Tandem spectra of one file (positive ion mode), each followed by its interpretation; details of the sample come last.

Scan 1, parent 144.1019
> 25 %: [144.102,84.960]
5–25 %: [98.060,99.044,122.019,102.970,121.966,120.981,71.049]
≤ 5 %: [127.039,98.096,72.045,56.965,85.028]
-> Tentative composition C7H14NO2+. Observed at 1.0 min.

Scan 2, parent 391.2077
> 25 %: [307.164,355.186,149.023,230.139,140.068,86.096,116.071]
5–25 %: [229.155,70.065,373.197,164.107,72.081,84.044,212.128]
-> Likely formula C17H30N2O8 ([M+H]+, ion C17H31N2O8+). Class: Carboxylic acids and derivatives. A better scan would help confirm this. Observed at 1.1 min.
Peak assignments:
- m/z 373.197 C17H29N2O7+ loss of H2O
- m/z 355.186 C17H27N2O6+ loss of 2 H2O
- m/z 307.164 C16H23N2O4+ loss of CH8O4
- m/z 230.139 C11H20NO4+ loss of C6H11NO4
- m/z 229.155 C11H21N2O3+ loss of C6H10O5
- m/z 212.128 C11H18NO3+ loss of C6H13NO5
- m/z 164.107 C10H14NO+
- m/z 149.023 C8H5O3+
- m/z 116.071 C5H10NO2+
- m/z 86.096 C5H12N+
- m/z 84.044 C4H6NO+
- m/z 72.081 C4H10N+
- m/z 70.065 C4H8N+
Candidates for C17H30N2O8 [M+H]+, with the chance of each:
- CC(C)CC(NCC(=O)C(O)C(O)C(O)CO)C(=O)N1CCCC1C(=O)O (in silico) 12%
- something else 88%

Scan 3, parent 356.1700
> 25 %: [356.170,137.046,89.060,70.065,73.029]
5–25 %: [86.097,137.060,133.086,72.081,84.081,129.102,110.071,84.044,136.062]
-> By mass alone: 137.046 C5H5N4O+, 133.086 C6H13O3+, 129.102 C6H13N2O+, 110.071 C5H8N3+, 89.060 C4H9O2+, 86.097 C5H12N+, 84.081 C5H10N+, 84.044 C4H6NO+, 73.029 C3H5O2+, 72.081 C4H10N+, 70.065 C4H8N+. Observed at 1.1 min.

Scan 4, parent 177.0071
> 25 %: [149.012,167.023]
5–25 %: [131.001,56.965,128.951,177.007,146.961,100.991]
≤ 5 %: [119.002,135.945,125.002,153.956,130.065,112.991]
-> Reads as metal adduct ion. Observed at 1.2 min.

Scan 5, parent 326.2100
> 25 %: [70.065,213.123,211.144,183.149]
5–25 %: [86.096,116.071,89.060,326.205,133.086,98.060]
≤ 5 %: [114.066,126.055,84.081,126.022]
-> By mass alone: 133.086 C6H13O3+, 116.071 C5H10NO2+, 89.060 C4H9O2+, 86.096 C5H12N+, 70.065 C4H8N+. Candidate ion formulas, none certain: C13H32N3O4S+ 0.12. Observed at 1.2 min.

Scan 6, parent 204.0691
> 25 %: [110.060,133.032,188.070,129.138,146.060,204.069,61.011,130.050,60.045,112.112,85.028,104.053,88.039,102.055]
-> Tentative composition C8H14NO3S+. Observed at 1.2 min.
Peak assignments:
- m/z 204.069 C8H14NO3S+ (precursor)
- m/z 133.032 C5H9O2S+ loss of C3H5NO
- m/z 130.050 C5H8NO3+ loss of C3H6S
- m/z 112.112 C7H14N+ loss of CO3S
- m/z 110.060 C6H8NO+ loss of C2H6O2S
- m/z 104.053 C4H10NS+ loss of C4H4O3
- m/z 102.055 C4H8NO2+ loss of C4H6OS
- m/z 88.039 C3H6NO2+ loss of C5H8OS
- m/z 85.028 C4H5O2+ loss of C4H9NOS
- m/z 61.011 C2H5S+ loss of C6H9NO3
- m/z 60.045 C2H6NO+ loss of C6H8O2S

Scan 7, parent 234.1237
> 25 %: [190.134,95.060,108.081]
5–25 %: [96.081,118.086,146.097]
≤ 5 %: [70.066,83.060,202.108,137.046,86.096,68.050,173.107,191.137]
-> Tentative composition C12H16N3O2+. Observed at 1.2 min.
Peak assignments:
- m/z 190.134 C11H16N3+ loss of CO2
- m/z 146.097 C10H12N+ loss of C2H4N2O2
- m/z 118.086 C5H12NO2+ loss of C7H4N2
- m/z 108.081 C7H10N+ loss of C5H6N2O2
- m/z 96.081 C6H10N+ loss of C6H6N2O2
- m/z 95.060 C5H7N2+ loss of C7H9NO2
- m/z 70.066 C4H8N+ loss of C8H8N2O2
Candidates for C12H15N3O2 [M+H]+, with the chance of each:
- Cc1ccc(C)n1C(Cc1cnc[nH]1)C(=O)O 30%
- Cc1cc(C(=O)O)c(C)n1CCc1cnc[nH]1 17%
- something else 53%

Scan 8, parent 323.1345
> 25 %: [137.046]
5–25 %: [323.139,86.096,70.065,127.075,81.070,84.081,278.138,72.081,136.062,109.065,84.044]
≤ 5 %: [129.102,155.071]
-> Candidate ion formulas, none certain: C14H19N4O5+ 0.66. The first would be C14H18N4O5 as [M+H]+. Under C14H19N4O5+: assigned ions: 155.071 C8H11O3+, 137.046 C5H5N4O+, 129.102 C6H13N2O+, 127.075 C7H11O2+, 109.065 C7H9O+, 86.096 C5H12N+, 84.081 C5H10N+, 84.044 C4H6NO+, 81.070 C6H9+, 72.081 C4H10N+, 70.065 C4H8N+. Observed at 1.2 min.

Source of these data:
Source given for the study: environmental samples
MS platform: Q Exactive
Preparation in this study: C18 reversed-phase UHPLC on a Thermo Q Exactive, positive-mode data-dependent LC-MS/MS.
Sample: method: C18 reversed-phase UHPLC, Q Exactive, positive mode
Data set: EMP 500 Metabolomics
